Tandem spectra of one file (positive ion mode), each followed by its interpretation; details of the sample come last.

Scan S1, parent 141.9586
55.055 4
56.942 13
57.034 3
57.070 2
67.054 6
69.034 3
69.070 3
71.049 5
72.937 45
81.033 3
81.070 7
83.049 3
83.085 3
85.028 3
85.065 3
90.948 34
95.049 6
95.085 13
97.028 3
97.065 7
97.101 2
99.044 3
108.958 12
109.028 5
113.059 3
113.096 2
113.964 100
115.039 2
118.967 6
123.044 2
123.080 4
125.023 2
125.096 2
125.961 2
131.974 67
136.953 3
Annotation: Likely inorganic or metal-containing ion. RT = 0.1 min

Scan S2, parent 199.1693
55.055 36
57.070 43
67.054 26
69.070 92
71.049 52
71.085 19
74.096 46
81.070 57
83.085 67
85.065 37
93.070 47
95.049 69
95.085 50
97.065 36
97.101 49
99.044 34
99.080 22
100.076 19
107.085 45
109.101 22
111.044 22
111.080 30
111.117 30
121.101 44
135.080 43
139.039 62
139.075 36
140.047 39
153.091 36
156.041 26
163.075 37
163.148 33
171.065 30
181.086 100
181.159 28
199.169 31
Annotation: C12H23O2+; most likely C12H22O2 as [M+H]+. No structure assigned. RT = 0.1 min.
Candidates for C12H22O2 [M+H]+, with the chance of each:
  5-Dodecanolide, CCCCCCCC1CCCC(=O)O1: 0.14
  3Z-Decenyl acetate, CCCCCCC=CCCOC(C)=O: 0.04
  none of these: 0.82
Annotated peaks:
  55.055: C4H7+
  57.070: C4H9+
  67.054: C5H7+
  69.070: C5H9+
  71.049: C4H7O+
  71.085: C5H11+
  81.070: C6H9+
  83.085: C6H11+
  85.065: C5H9O+
  93.070: C7H9+
  95.049: C6H7O+
  95.085: C7H11+
  97.065: C6H9O+
  97.101: C7H13+
  99.044: C5H7O2+
  99.080: C6H11O+
  107.085: C8H11+ loss of C4H12O2
  109.101: C8H13+ loss of C4H10O2
  111.080: C7H11O+ loss of C5H12O
  111.117: C8H15+ loss of C4H8O2
  121.101: C9H13+ loss of C3H10O2
  163.148: C12H19+ loss of 2 H2O
  181.159: C12H21O+ loss of H2O
  199.169: precursor

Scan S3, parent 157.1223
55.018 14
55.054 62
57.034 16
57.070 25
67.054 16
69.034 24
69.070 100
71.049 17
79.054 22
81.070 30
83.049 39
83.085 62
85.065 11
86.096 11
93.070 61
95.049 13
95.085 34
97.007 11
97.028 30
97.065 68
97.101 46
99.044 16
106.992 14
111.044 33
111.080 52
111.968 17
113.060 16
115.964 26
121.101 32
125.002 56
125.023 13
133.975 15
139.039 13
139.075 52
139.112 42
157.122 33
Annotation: Mass differences fit H2O to 139.112, 2 H2O to 121.101, C2H6O to 111.080, C2H4O2 to 97.101. By mass alone: 139.112 C9H15O+, 113.060 C6H9O2+, 111.080 C7H11O+, 99.044 C5H7O2+, 97.101 C7H13+, 97.065 C6H9O+, 95.085 C7H11+, 86.096 C5H12N+, 85.065 C5H9O+, 83.085 C6H11+, 83.049 C5H7O+, 81.070 C6H9+, 71.049 C4H7O+, 69.070 C5H9+, 69.034 C4H5O+, 67.054 C5H7+, 57.070 C4H9+, 57.034 C3H5O+, 55.054 C4H7+, 55.018 C3H3O+. RT = 0.1 min

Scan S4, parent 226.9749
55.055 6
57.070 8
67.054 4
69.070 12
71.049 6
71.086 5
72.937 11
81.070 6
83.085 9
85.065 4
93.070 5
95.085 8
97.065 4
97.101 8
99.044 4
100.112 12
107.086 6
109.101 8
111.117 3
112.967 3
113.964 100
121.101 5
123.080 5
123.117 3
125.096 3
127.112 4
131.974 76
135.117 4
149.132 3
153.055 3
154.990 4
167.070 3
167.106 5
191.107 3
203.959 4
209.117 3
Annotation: Probably not a sample metabolite as such: iron adduct ion, FeC6H7N2O4+. RT = 0.1 min

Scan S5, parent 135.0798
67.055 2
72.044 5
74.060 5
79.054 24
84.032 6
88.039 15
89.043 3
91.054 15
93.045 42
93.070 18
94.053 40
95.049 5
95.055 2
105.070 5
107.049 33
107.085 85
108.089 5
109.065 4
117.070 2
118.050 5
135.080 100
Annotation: Tentative composition C9H11O+. A better scan would help confirm this. RT = 0.1 min.
Annotated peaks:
  79.054: C6H7+ loss of C3H4O
  91.054: C7H7+ loss of C2H4O
  93.070: C7H9+ loss of C2H2O
  105.070: C8H9+ loss of CH2O
  107.049: C7H7O+ loss of C2H4
  107.085: C8H11+ loss of CO
  109.065: C7H9O+ loss of C2H2
  135.080: precursor

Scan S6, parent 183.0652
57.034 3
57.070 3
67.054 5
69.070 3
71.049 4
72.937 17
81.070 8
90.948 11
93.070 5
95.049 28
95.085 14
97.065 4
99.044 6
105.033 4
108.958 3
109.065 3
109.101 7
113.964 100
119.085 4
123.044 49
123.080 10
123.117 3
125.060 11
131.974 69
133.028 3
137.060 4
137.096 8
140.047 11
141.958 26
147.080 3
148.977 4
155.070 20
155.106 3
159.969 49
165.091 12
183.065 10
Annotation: C9H11O4+; most likely C9H10O4 as [M+H]+. No structure assigned. Some main peaks are unassigned, so the spectrum may be mixed. RT = 0.1 min

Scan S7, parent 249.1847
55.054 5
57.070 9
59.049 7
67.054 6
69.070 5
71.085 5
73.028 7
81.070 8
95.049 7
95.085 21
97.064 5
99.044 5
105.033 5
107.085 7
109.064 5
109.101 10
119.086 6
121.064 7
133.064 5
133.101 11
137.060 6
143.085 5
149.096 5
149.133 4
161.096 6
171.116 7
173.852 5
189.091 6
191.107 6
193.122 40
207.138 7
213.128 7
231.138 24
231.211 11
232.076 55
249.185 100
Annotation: C16H25O2+; most likely C16H24O2 as [M+H]+. No structure assigned. RT = 0.2 min.
Annotated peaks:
  55.054: C4H7+
  57.070: C4H9+
  59.049: C3H7O+
  67.054: C5H7+
  69.070: C5H9+
  71.085: C5H11+
  73.028: C3H5O2+
  81.070: C6H9+
  95.049: C6H7O+
  95.085: C7H11+
  97.064: C6H9O+
  99.044: C5H7O2+
  105.033: C7H5O+
  107.085: C8H11+
  109.064: C7H9O+
  109.101: C8H13+
  119.086: C9H11+
  121.064: C8H9O+
  133.064: C9H9O+
  137.060: C8H9O2+
  149.096: C10H13O+
  149.133: C11H17+
  161.096: C11H13O+ loss of C5H12O
  171.116: C13H15+ loss of C3H10O2
  191.107: C12H15O2+ loss of C4H10
  193.122: C12H17O2+ loss of C4H8
  207.138: C13H19O2+ loss of C3H6
  249.185: precursor

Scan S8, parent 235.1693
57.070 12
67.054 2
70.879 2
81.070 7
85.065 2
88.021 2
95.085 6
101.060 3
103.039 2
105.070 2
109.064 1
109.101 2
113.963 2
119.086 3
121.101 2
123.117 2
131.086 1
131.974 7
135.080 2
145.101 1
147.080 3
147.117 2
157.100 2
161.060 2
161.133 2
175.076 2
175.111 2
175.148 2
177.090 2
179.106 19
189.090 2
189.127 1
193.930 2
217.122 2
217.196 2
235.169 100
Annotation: C15H23O2+; most likely C15H22O2 as [M+H]+. No structure assigned. RT = 0.1 min.
Candidates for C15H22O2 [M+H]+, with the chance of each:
  3,5-Ditert-butyl-4-hydroxybenzaldehyde, CC(C)(C)c1cc(C=O)cc(C(C)(C)C)c1O: 0.27
  3,5-Di-tert-butylsalicylaldehyde, CC(C)(C)c1cc(C=O)c(O)c(C(C)(C)C)c1: 0.10
  none of these: 0.63
Annotated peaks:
  57.070: C4H9+
  67.054: C5H7+
  81.070: C6H9+
  85.065: C5H9O+
  95.085: C7H11+
  101.060: C5H9O2+
  105.070: C8H9+
  109.064: C7H9O+
  109.101: C8H13+
  119.086: C9H11+
  121.101: C9H13+
  123.117: C9H15+
  131.086: C10H11+
  135.080: C9H11O+
  145.101: C11H13+ loss of C4H10O2
  147.080: C10H11O+ loss of C5H12O
  147.117: C11H15+ loss of C4H8O2
  157.100: C12H13+ loss of C3H10O2
  161.133: C12H17+ loss of C3H6O2
  175.111: C12H15O+ loss of C3H8O
  175.148: C13H19+ loss of C2H4O2
  177.090: C11H13O2+ loss of C4H10
  179.106: C11H15O2+ loss of C4H8
  189.127: C13H17O+ loss of C2H6O
  235.169: precursor

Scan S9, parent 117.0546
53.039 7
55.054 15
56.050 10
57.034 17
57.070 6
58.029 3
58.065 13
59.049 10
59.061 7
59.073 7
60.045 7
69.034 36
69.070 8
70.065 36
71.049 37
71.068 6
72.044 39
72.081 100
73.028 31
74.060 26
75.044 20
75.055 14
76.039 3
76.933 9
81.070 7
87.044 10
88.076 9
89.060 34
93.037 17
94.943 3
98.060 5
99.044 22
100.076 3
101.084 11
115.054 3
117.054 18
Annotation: Mass differences fit H2O to 99.044, CO to 89.060, C2H2O to 75.044, CH2O2 to 71.049. By mass alone: 99.044 C5H7O2+, 89.060 C4H9O2+, 87.044 C4H7O2+, 75.055 C2H7N2O+, 75.044 C3H7O2+, 73.028 C3H5O2+, 72.044 C3H6NO+, 71.049 C4H7O+, 69.070 C5H9+, 69.034 C4H5O+, 60.045 C2H6NO+, 59.061 C2H7N2+, 59.049 C3H7O+, 57.070 C4H9+, 57.034 C3H5O+, 56.050 C3H6N+, 55.054 C4H7+, 53.039 C4H5+. RT = 0.1 min

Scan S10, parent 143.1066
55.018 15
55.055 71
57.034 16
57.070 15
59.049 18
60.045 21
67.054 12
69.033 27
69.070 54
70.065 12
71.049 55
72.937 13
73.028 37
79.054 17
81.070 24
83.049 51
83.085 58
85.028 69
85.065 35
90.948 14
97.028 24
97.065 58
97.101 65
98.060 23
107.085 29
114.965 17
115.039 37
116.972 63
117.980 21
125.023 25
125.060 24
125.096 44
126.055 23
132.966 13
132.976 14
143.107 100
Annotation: Mass differences fit H2O to 125.096, CH2O2 to 97.101, C2H6O to 97.065, C2H4O2 to 83.085. By mass alone: 125.096 C8H13O+, 98.060 C5H8NO+, 97.101 C7H13+, 97.065 C6H9O+, 85.065 C5H9O+, 85.028 C4H5O2+, 83.085 C6H11+, 83.049 C5H7O+, 81.070 C6H9+, 73.028 C3H5O2+, 71.049 C4H7O+, 70.065 C4H8N+, 69.070 C5H9+, 69.033 C4H5O+, 67.054 C5H7+, 59.049 C3H7O+, 57.070 C4H9+, 57.034 C3H5O+, 55.055 C4H7+, 55.018 C3H3O+. RT = 0.1 min

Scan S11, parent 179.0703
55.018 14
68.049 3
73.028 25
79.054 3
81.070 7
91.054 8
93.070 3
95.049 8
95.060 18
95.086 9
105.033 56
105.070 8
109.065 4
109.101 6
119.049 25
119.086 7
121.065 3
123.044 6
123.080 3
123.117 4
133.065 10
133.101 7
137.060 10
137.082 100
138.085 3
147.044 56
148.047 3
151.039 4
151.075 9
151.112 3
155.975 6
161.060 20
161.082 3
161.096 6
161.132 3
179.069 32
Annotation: The ion is C10H11O3+. RT = 0.1 min.
Annotated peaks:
  55.018: C3H3O+
  73.028: C3H5O2+
  81.070: C6H9+ loss of C4H2O3
  91.054: C7H7+ loss of C3H4O3
  95.049: C6H7O+ loss of C4H4O2
  95.086: C7H11+ loss of C3O3
  105.033: C7H5O+ loss of C3H6O2
  105.070: C8H9+ loss of C2H2O3
  109.065: C7H9O+ loss of C3H2O2
  119.049: C8H7O+ loss of C2H4O2
  123.044: C7H7O2+ loss of C3H4O
  133.065: C9H9O+ loss of CH2O2
  137.060: C8H9O2+ loss of C2H2O
  147.044: C9H7O2+ loss of CH4O
  151.075: C9H11O2+ loss of CO
  161.060: C10H9O2+ loss of H2O
  179.069: precursor

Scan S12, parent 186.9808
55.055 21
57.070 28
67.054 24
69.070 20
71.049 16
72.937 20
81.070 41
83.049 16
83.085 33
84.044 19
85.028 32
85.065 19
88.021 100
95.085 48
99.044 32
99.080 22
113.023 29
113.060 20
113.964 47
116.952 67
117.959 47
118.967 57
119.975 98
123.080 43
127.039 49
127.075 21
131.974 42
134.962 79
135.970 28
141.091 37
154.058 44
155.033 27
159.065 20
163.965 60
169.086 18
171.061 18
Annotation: Likely inorganic or metal-containing ion. A better scan would help confirm this. RT = 0.1 min

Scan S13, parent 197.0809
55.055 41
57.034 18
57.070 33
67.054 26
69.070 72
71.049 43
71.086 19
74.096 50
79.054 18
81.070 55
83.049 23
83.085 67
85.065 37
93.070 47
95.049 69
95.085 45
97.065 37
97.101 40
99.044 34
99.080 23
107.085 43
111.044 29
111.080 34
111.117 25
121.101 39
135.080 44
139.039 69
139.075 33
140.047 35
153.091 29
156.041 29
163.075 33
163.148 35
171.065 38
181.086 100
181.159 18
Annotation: The ion is C10H13O4+. RT = 0.2 min.
Candidates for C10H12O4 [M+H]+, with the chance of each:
  Cantharidin, CC12C(=O)OC(=O)C1(C)C1CCC2O1: 0.15
  bis(prop-2-enyl) (Z)-but-2-enedioate, C=CCOC(=O)C=CC(=O)OCC=C: 0.04
  none of these: 0.81
Annotated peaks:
  55.055: C4H7+
  57.034: C3H5O+
  57.070: C4H9+
  67.054: C5H7+
  69.070: C5H9+
  71.049: C4H7O+
  79.054: C6H7+
  81.070: C6H9+
  83.049: C5H7O+
  83.085: C6H11+
  85.065: C5H9O+
  93.070: C7H9+
  95.049: C6H7O+
  95.085: C7H11+
  97.065: C6H9O+
  97.101: C7H13+ loss of C3O4
  99.044: C5H7O2+ loss of C5H6O2
  99.080: C6H11O+ loss of C4H2O3
  107.085: C8H11+ loss of C2H2O4
  111.044: C6H7O2+ loss of C4H6O2
  111.080: C7H11O+ loss of C3H2O3
  135.080: C9H11O+ loss of CH2O3
  139.039: C7H7O3+ loss of C3H6O
  139.075: C8H11O2+ loss of C2H2O2
  140.047: C7H8O3+•
  153.091: C9H13O2+ loss of CO2
  156.041: C7H8O4+•
  171.065: C8H11O4+ loss of C2H2

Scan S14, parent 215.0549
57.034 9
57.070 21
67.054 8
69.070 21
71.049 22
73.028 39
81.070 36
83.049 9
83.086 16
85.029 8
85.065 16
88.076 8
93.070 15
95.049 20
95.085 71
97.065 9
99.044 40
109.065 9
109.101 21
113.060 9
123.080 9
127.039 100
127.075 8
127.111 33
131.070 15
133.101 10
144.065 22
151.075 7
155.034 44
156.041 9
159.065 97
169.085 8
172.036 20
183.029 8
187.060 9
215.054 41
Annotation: C9H11O6+; most likely C9H10O6 as [M+H]+. No structure assigned. RT = 0.1 min.
Annotated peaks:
  57.034: C3H5O+
  67.054: C5H7+
  69.070: C5H9+
  71.049: C4H7O+
  73.028: C3H5O2+
  81.070: C6H9+
  83.049: C5H7O+
  83.086: C6H11+
  85.029: C4H5O2+
  85.065: C5H9O+
  93.070: C7H9+
  95.049: C6H7O+
  97.065: C6H9O+
  99.044: C5H7O2+
  109.065: C7H9O+
  113.060: C6H9O2+
  127.039: C6H7O3+ loss of C3H4O3
  127.075: C7H11O2+ loss of C2O4
  131.070: C6H11O3+ loss of C3O3
  155.034: C7H7O4+ loss of C2H4O2
  159.065: C7H11O4+ loss of C2O2
  172.036: C7H8O5+•
  183.029: C8H7O5+ loss of CH4O
  187.060: C8H11O5+ loss of CO
  215.054: precursor

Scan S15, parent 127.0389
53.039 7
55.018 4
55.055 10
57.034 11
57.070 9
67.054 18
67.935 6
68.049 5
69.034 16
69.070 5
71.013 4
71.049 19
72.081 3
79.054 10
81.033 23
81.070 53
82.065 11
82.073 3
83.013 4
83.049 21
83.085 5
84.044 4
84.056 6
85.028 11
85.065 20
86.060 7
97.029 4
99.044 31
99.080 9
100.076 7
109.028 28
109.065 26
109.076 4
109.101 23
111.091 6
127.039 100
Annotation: The ion is C6H7O3+. RT = 0.1 min.
Annotated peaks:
  53.039: C4H5+ loss of C2H2O3
  55.018: C3H3O+ loss of C3H4O2
  55.055: C4H7+ loss of C2O3
  57.034: C3H5O+ loss of C3H2O2
  69.034: C4H5O+ loss of C2H2O2
  71.013: C3H3O2+ loss of C3H4O
  71.049: C4H7O+ loss of C2O2
  81.033: C5H5O+ loss of CH2O2
  83.013: C4H3O2+ loss of C2H4O
  83.049: C5H7O+ loss of CO2
  85.028: C4H5O2+ loss of C2H2O
  97.029: C5H5O2+ loss of CH2O
  99.044: C5H7O2+ loss of CO
  109.028: C6H5O2+ loss of H2O
  127.039: precursor

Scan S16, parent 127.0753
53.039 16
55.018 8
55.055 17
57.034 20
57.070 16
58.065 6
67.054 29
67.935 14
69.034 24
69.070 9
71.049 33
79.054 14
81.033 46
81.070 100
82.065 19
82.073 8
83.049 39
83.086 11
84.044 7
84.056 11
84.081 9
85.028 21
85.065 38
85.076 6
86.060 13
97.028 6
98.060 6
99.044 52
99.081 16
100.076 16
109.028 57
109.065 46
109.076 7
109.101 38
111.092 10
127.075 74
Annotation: C7H11O2+; most likely C7H10O2 as [M+H]+. No structure assigned. RT = 0.1 min.
Annotated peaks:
  53.039: C4H5+ loss of C3H6O2
  55.018: C3H3O+ loss of C4H8O
  55.055: C4H7+ loss of C3H4O2
  57.034: C3H5O+ loss of C4H6O
  57.070: C4H9+ loss of C3H2O2
  67.054: C5H7+ loss of C2H4O2
  69.034: C4H5O+ loss of C3H6O
  69.070: C5H9+ loss of C2H2O2
  71.049: C4H7O+ loss of C3H4O
  79.054: C6H7+ loss of CH4O2
  81.033: C5H5O+ loss of C2H6O
  81.070: C6H9+ loss of CH2O2
  83.049: C5H7O+ loss of C2H4O
  83.086: C6H11+ loss of CO2
  85.028: C4H5O2+ loss of C3H6
  85.065: C5H9O+ loss of C2H2O
  97.028: C5H5O2+ loss of C2H6
  99.044: C5H7O2+ loss of C2H4
  99.081: C6H11O+ loss of CO
  109.065: C7H9O+ loss of H2O
  127.075: precursor

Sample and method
Source given for the study: built environment
Acquired on: Q Exactive
Preparation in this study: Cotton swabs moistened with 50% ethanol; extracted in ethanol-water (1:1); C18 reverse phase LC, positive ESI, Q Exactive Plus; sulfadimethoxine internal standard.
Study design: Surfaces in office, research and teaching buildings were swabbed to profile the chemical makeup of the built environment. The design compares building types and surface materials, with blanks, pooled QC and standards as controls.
This injection: extract: 50% ethanol; material: linoleum surface swab; method: C18 positive ESI Q Exactive Plus; setting: research building; surface location: elevatorFloor
Dataset: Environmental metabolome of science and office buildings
